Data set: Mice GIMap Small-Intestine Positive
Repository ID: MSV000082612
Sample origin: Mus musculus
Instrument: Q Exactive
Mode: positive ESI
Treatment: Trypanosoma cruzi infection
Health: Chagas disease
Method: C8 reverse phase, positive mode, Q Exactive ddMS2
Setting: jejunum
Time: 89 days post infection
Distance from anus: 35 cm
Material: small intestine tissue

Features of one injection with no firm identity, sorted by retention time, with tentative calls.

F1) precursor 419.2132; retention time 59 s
56.050:8[C3H6N+] 70.065:20[C4H8N+] 72.081:46[C4H10N+] 74.060:18[C3H8NO+] 84.044:19[C4H6NO+] 84.081:14[C5H10N+] 86.096:100[C5H12N+] 87.100:13 88.039:21[C3H6NO2+] 101.071:8[C4H9N2O+] 102.055:9[C4H8NO2+] 110.071:7[C5H8N3+] 116.071:8[C5H10NO2+] 127.050:23[C5H7N2O2+] 132.102:31[C6H14NO2+] 133.105:11 173.056:9[C6H9N2O4+] 187.108:13[C8H15N2O3+] 201.124:9[C9H17N2O3+] 215.103:7[C9H15N2O4+] 247.129:17[C10H19N2O5+ (loss of C7H12N2O3)] 288.082:13[C10H14N3O7+ (loss of C7H17NO)]
Interpretation: Ion C17H31N4O8+, likely [M+H]+ of C17H30N4O8; structure open. (p = 0.89)

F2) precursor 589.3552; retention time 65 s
55.055:7[C4H7+] 56.050:5[C3H6N+] 60.045:10[C2H6NO+] 60.081:7[C3H10N+] 67.054:9[C5H7+] 70.065:14[C4H8N+] 72.081:69[C4H10N+] 84.044:5[C4H6NO+] 84.081:77[C5H10N+] 85.065:18[C5H9O+] 86.096:9[C5H12N+] 87.055:13[C3H7N2O+] 102.091:10[C5H12NO+] 114.091:18[C6H12NO+] 129.102:12[C6H13N2O+] 159.113:73[C7H15N2O2+] 187.108:15[C8H15N2O3+] 227.102:6[C10H15N2O4+] 245.114:5[C10H17N2O5+] 375.261:6[C17H35N4O5+] 490.286:9[C21H40N5O8+ (loss of C5H9NO)] 589.357:100[C26H49N6O9+ (precursor)]
Interpretation: Best ion formula, uncertain: C26H49N6O9+. Another ion of the same compound would help confirm this. (p = 0.69)

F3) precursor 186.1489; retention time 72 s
55.055:18[C4H7+ (loss of C6H13NO2)] 56.050:12[C3H6N+ (loss of C7H14O2)] 57.070:18[C4H9+ (loss of C6H11NO2)] 69.070:17[C5H9+ (loss of C5H11NO2)] 70.065:45[C4H8N+ (loss of C6H12O2)] 72.081:42[C4H10N+ (loss of C6H10O2)] 84.044:62[C4H6NO+ (loss of C6H14O)] 84.081:70[C5H10N+ (loss of C5H10O2)] 84.960:13 86.096:22[C5H12N+ (loss of C5H8O2)] 96.044:13[C5H6NO+ (loss of C5H14O)] 98.060:27[C5H8NO+ (loss of C5H12O)] 99.055:26 112.076:23[C6H10NO+ (loss of C4H10O)] 126.055:58 138.055:20 140.071:50 140.107:16[C8H14NO+ (loss of C2H6O)] 140.143:100[C9H18N+ (loss of CH2O2)] 144.066:21 169.061:28 186.149:72[C10H20NO2+ (precursor)]
Interpretation: Ion C10H20NO2+, likely [M+H]+ of C10H19NO2; structure open. (p = 0.78).
Structure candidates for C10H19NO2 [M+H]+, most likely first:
- 3-methyl-2-(pent-4-enylamino)butanoic acid, C=CCCCNC(C(=O)O)C(C)C, p=6%
- 2-(cyclopentylamino)-3-methylbutanoic acid, CC(C)C(NC1CCCC1)C(=O)O, p=5%
- 3-methyl-2-(3-methylbut-2-enylamino)butanoic acid, CC(C)=CCNC(C(=O)O)C(C)C, p=4%
- something else, p=85%

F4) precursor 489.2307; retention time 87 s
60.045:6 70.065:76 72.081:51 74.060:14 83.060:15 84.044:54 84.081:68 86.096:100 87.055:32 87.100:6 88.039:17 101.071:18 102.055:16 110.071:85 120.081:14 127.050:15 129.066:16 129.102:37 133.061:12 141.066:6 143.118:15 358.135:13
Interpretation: Low-mass fragments fit 143.118 C7H15N2O+, 141.066 C6H9N2O2+, 129.102 C6H13N2O+, 129.066 C5H9N2O2+, 127.050 C5H7N2O2+, 120.081 C8H10N+, 110.071 C5H8N3+, 102.055 C4H8NO2+, 101.071 C4H9N2O+, 88.039 C3H6NO2+, 87.055 C3H7N2O+, 86.096 C5H12N+, 84.081 C5H10N+, 84.044 C4H6NO+, 83.060 C4H7N2+, 74.060 C3H8NO+, 72.081 C4H10N+, 70.065 C4H8N+, 60.045 C2H6NO+. Possible markers: 110.071 (histidine immonium), 86.096 (leucine or isoleucine immonium), 84.081 (lysine or pipecolate immonium). Formula: undetermined. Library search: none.

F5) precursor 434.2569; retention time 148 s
55.055:15[C4H7+] 56.050:18[C3H6N+] 67.054:29[C5H7+] 70.065:54[C4H8N+] 72.081:19[C4H10N+] 79.054:20[C6H7+] 81.070:31[C6H9+] 84.045:28[C4H6NO+] 84.081:40[C5H10N+] 86.096:77[C5H12N+] 91.054:17[C7H7+] 93.070:24[C7H9+] 95.086:22[C7H11+] 97.011:20[C5H5S+] 109.101:16[C8H13+] 120.081:24[C8H10N+] 129.102:17 352.231:23[C20H34NO2S+ (loss of CH6O4)] 370.241:18[C20H36NO3S+ (loss of CH2O2 + H2O)] 398.236:30[C21H36NO4S+ (loss of 2 H2O)] 416.247:73[C21H38NO5S+ (loss of H2O)] 434.258:100[C21H40NO6S+ (precursor)]
Interpretation: Ion C21H40NO6S+, likely [M+H]+ of C21H39NO6S; structure open. A better scan would help confirm this. (p = 0.70)

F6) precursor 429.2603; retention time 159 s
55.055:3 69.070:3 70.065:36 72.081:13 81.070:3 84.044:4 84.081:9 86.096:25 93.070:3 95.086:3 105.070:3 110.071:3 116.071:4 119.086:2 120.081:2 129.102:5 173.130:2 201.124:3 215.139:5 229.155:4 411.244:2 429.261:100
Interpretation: Low-mass fragments fit 129.102 C6H13N2O+, 120.081 C8H10N+, 119.086 C9H11+, 116.071 C5H10NO2+, 110.071 C5H8N3+, 105.070 C8H9+, 95.086 C7H11+, 93.070 C7H9+, 86.096 C5H12N+, 84.081 C5H10N+, 84.044 C4H6NO+, 81.070 C6H9+, 72.081 C4H10N+, 70.065 C4H8N+, 69.070 C5H9+, 55.055 C4H7+. Possible markers: 86.096 (leucine or isoleucine immonium), 84.081 (lysine or pipecolate immonium), 70.065 (proline immonium). Tentative formulas, best first: C21H37N2O7+, score 0.22. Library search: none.

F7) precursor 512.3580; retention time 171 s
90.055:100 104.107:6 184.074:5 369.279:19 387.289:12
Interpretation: Tentative formulas, best first: C28H50NO7+, score 0.87. Under C28H50NO7+: assigned ions: 387.289 C25H39O3+, 369.279 C25H37O2+, 104.107 C5H14NO+, 90.055 C3H8NO2+. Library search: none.

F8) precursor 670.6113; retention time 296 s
57.070:4[C4H9+] 59.049:3[C3H7O+] 60.045:28[C2H6NO+] 71.086:3[C5H11+] 96.075:2 156.166:3 197.156:3 264.267:3 268.267:3 282.279:13[C18H36NO+] 304.877:3 405.207:3 590.034:3 652.630:11 670.610:100[C42H81NNaO3+ (precursor)]
Interpretation: A weak lead: Cer 42:2;O2, C42H81NO3, [M+Na]+. (p = 0.60)

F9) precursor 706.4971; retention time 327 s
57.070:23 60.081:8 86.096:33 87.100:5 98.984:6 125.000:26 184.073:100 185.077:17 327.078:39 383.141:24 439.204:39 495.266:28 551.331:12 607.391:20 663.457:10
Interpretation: Low-mass fragments fit 86.096 C5H12N+, 60.081 C3H10N+, 57.070 C4H9+. Formula: undetermined. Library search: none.

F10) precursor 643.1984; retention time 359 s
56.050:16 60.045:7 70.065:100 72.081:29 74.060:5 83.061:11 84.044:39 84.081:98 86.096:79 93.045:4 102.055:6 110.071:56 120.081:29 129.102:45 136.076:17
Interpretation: Low-mass fragments fit 136.076 C8H10NO+, 129.102 C6H13N2O+, 120.081 C8H10N+, 110.071 C5H8N3+, 102.055 C4H8NO2+, 86.096 C5H12N+, 84.081 C5H10N+, 84.044 C4H6NO+, 83.061 C4H7N2+, 74.060 C3H8NO+, 72.081 C4H10N+, 70.065 C4H8N+, 60.045 C2H6NO+, 56.050 C3H6N+. Possible markers: 136.076 (tyrosine immonium), 120.081 (phenylalanine immonium), 110.071 (histidine immonium). Formula: undetermined. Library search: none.

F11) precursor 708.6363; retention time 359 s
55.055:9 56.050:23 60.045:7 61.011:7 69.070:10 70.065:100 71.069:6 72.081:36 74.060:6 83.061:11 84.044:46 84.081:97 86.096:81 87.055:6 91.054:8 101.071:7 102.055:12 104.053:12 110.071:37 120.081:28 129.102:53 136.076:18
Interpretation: Low-mass fragments fit 136.076 C8H10NO+, 129.102 C6H13N2O+, 120.081 C8H10N+, 110.071 C5H8N3+, 102.055 C4H8NO2+, 101.071 C4H9N2O+, 91.054 C7H7+, 87.055 C3H7N2O+, 86.096 C5H12N+, 84.081 C5H10N+, 84.044 C4H6NO+, 83.061 C4H7N2+, 74.060 C3H8NO+, 72.081 C4H10N+, 70.065 C4H8N+, 69.070 C5H9+, 60.045 C2H6NO+, 56.050 C3H6N+, 55.055 C4H7+. Possible markers: 136.076 (tyrosine immonium), 120.081 (phenylalanine immonium), 110.071 (histidine immonium). Tentative formulas, best first: C41H82N5O4+, score 0.10. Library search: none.

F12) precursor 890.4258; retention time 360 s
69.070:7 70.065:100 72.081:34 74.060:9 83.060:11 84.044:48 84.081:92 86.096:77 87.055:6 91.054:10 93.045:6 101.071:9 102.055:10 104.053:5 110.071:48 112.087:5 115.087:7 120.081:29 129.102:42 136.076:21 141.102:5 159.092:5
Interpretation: Low-mass fragments fit 159.092 C10H11N2+, 141.102 C7H13N2O+, 136.076 C8H10NO+, 129.102 C6H13N2O+, 120.081 C8H10N+, 115.087 C5H11N2O+, 112.087 C5H10N3+, 110.071 C5H8N3+, 102.055 C4H8NO2+, 101.071 C4H9N2O+, 93.045 C5H5N2+, 91.054 C7H7+, 87.055 C3H7N2O+, 86.096 C5H12N+, 84.081 C5H10N+, 84.044 C4H6NO+, 83.060 C4H7N2+, 74.060 C3H8NO+, 72.081 C4H10N+, 70.065 C4H8N+, 69.070 C5H9+. Possible markers: 136.076 (tyrosine immonium), 120.081 (phenylalanine immonium), 110.071 (histidine immonium). Formula: undetermined. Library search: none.

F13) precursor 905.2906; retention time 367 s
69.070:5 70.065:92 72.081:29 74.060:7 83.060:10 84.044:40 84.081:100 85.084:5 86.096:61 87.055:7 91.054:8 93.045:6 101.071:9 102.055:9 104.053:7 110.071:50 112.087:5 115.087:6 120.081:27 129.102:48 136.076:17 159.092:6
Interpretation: Low-mass fragments fit 159.092 C10H11N2+, 136.076 C8H10NO+, 129.102 C6H13N2O+, 120.081 C8H10N+, 115.087 C5H11N2O+, 112.087 C5H10N3+, 110.071 C5H8N3+, 102.055 C4H8NO2+, 101.071 C4H9N2O+, 93.045 C5H5N2+, 91.054 C7H7+, 87.055 C3H7N2O+, 86.096 C5H12N+, 84.081 C5H10N+, 84.044 C4H6NO+, 83.060 C4H7N2+, 74.060 C3H8NO+, 72.081 C4H10N+, 70.065 C4H8N+. Possible markers: 136.076 (tyrosine immonium), 120.081 (phenylalanine immonium), 110.071 (histidine immonium). Formula: undetermined. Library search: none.

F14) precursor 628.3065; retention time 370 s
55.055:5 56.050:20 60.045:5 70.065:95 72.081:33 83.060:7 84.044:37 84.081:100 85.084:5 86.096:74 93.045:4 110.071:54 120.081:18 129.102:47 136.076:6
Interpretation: Low-mass fragments fit 136.076 C8H10NO+, 129.102 C6H13N2O+, 120.081 C8H10N+, 110.071 C5H8N3+, 86.096 C5H12N+, 84.081 C5H10N+, 84.044 C4H6NO+, 83.060 C4H7N2+, 72.081 C4H10N+, 70.065 C4H8N+, 56.050 C3H6N+. Possible markers: 120.081 (phenylalanine immonium), 110.071 (histidine immonium), 86.096 (leucine or isoleucine immonium). Formula: undetermined. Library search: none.

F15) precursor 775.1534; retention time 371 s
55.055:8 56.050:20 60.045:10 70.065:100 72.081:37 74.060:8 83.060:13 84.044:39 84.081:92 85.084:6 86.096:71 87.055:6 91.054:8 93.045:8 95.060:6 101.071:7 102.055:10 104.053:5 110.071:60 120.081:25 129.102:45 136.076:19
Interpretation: Low-mass fragments fit 136.076 C8H10NO+, 129.102 C6H13N2O+, 120.081 C8H10N+, 110.071 C5H8N3+, 102.055 C4H8NO2+, 101.071 C4H9N2O+, 95.060 C5H7N2+, 93.045 C5H5N2+, 91.054 C7H7+, 87.055 C3H7N2O+, 86.096 C5H12N+, 84.081 C5H10N+, 84.044 C4H6NO+, 83.060 C4H7N2+, 74.060 C3H8NO+, 72.081 C4H10N+, 70.065 C4H8N+, 60.045 C2H6NO+, 56.050 C3H6N+, 55.055 C4H7+. Possible markers: 136.076 (tyrosine immonium), 120.081 (phenylalanine immonium), 110.071 (histidine immonium). Formula: undetermined. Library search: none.

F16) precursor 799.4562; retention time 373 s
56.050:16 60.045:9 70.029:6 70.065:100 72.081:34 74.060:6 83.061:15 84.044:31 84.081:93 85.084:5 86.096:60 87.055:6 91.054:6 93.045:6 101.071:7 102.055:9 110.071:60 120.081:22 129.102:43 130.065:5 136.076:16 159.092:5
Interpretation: Low-mass fragments fit 159.092 C10H11N2+, 136.076 C8H10NO+, 130.065 C9H8N+, 129.102 C6H13N2O+, 120.081 C8H10N+, 110.071 C5H8N3+, 102.055 C4H8NO2+, 101.071 C4H9N2O+, 93.045 C5H5N2+, 91.054 C7H7+, 87.055 C3H7N2O+, 86.096 C5H12N+, 84.081 C5H10N+, 84.044 C4H6NO+, 83.061 C4H7N2+, 74.060 C3H8NO+, 72.081 C4H10N+, 70.065 C4H8N+, 70.029 C3H4NO+, 60.045 C2H6NO+, 56.050 C3H6N+. Possible markers: 136.076 (tyrosine immonium), 120.081 (phenylalanine immonium), 110.071 (histidine immonium). Formula: undetermined. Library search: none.

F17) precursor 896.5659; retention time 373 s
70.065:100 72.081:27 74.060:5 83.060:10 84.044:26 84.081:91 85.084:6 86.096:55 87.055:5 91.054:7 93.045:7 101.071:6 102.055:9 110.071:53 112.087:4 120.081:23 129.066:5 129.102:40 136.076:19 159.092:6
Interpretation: Low-mass fragments fit 159.092 C10H11N2+, 136.076 C8H10NO+, 129.102 C6H13N2O+, 129.066 C5H9N2O2+, 120.081 C8H10N+, 110.071 C5H8N3+, 102.055 C4H8NO2+, 101.071 C4H9N2O+, 93.045 C5H5N2+, 91.054 C7H7+, 86.096 C5H12N+, 84.081 C5H10N+, 84.044 C4H6NO+, 83.060 C4H7N2+, 74.060 C3H8NO+, 72.081 C4H10N+, 70.065 C4H8N+. Possible markers: 136.076 (tyrosine immonium), 120.081 (phenylalanine immonium), 110.071 (histidine immonium). Formula: undetermined. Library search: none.

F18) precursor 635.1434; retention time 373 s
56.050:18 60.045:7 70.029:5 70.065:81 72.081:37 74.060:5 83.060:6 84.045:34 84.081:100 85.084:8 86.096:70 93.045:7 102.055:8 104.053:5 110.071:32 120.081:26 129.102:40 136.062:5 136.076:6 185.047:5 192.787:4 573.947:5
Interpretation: Low-mass fragments fit 136.076 C8H10NO+, 136.062 C5H6N5+, 129.102 C6H13N2O+, 120.081 C8H10N+, 110.071 C5H8N3+, 102.055 C4H8NO2+, 93.045 C5H5N2+, 86.096 C5H12N+, 84.081 C5H10N+, 84.045 C4H6NO+, 83.060 C4H7N2+, 74.060 C3H8NO+, 72.081 C4H10N+, 70.065 C4H8N+, 70.029 C3H4NO+, 60.045 C2H6NO+, 56.050 C3H6N+. Possible markers: 120.081 (phenylalanine immonium), 110.071 (histidine immonium), 86.096 (leucine or isoleucine immonium). Formula: undetermined. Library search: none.

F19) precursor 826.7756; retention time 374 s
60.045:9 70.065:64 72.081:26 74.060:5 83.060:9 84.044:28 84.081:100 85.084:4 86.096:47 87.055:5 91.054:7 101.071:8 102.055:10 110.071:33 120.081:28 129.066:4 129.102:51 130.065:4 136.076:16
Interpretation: Low-mass fragments fit 136.076 C8H10NO+, 129.102 C6H13N2O+, 120.081 C8H10N+, 110.071 C5H8N3+, 102.055 C4H8NO2+, 101.071 C4H9N2O+, 91.054 C7H7+, 86.096 C5H12N+, 84.081 C5H10N+, 84.044 C4H6NO+, 83.060 C4H7N2+, 74.060 C3H8NO+, 72.081 C4H10N+, 70.065 C4H8N+, 60.045 C2H6NO+. Possible markers: 136.076 (tyrosine immonium), 120.081 (phenylalanine immonium), 110.071 (histidine immonium). Formula: undetermined. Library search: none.

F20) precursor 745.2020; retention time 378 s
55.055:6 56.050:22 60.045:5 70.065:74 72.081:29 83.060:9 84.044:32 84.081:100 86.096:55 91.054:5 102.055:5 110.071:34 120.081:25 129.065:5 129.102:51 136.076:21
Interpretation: Low-mass fragments fit 136.076 C8H10NO+, 129.102 C6H13N2O+, 120.081 C8H10N+, 110.071 C5H8N3+, 86.096 C5H12N+, 84.081 C5H10N+, 84.044 C4H6NO+, 83.060 C4H7N2+, 72.081 C4H10N+, 70.065 C4H8N+, 56.050 C3H6N+, 55.055 C4H7+. Possible markers: 136.076 (tyrosine immonium), 120.081 (phenylalanine immonium), 110.071 (histidine immonium). Formula: undetermined. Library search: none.

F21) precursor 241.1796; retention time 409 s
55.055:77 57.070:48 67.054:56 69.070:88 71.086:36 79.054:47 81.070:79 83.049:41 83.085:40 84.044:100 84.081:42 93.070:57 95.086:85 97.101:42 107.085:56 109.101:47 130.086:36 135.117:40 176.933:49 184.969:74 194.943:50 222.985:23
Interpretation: Low-mass fragments fit 135.117 C10H15+, 109.101 C8H13+, 107.085 C8H11+, 97.101 C7H13+, 95.086 C7H11+, 93.070 C7H9+, 83.085 C6H11+, 83.049 C5H7O+, 81.070 C6H9+, 79.054 C6H7+, 71.086 C5H11+, 69.070 C5H9+, 67.054 C5H7+, 57.070 C4H9+, 55.055 C4H7+. Formula: undetermined. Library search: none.
